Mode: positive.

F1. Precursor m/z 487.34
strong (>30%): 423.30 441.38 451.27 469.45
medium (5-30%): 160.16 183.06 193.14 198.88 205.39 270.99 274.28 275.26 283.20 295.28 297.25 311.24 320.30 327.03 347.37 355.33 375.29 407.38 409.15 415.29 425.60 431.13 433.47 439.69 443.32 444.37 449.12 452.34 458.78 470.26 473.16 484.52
Best ion formula, uncertain: C30H47O5+. This spectrum alone may not be enough to confirm it. RT 4629 s. Energy setting: 35.

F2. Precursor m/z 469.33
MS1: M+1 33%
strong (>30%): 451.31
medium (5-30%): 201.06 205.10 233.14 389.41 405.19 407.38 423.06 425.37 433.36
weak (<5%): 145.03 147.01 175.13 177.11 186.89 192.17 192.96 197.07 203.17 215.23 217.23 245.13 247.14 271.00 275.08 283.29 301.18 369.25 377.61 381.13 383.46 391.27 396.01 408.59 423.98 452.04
Best ion formula, uncertain: C30H45O4+. This spectrum alone may not be enough to confirm it. RT 4709 s. Energy setting: 35.

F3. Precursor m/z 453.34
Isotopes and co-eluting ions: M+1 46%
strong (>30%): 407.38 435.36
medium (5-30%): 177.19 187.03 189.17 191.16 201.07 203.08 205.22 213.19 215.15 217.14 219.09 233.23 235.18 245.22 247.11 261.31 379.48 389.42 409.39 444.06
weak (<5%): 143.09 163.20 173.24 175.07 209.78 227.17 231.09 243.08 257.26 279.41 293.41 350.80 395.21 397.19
Best ion formula, uncertain: C30H45O3+. This spectrum alone may not be enough to confirm it. RT 4561 s. Energy setting: 35.

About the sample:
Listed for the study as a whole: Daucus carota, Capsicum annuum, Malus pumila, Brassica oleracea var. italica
Instrument: LTQ-FT (Thermo Fisher Scientific)
Sample: isolate: KDRI2022_SE62_KP015; organism: Fragaria x ananassa; tissue: fruit
Title: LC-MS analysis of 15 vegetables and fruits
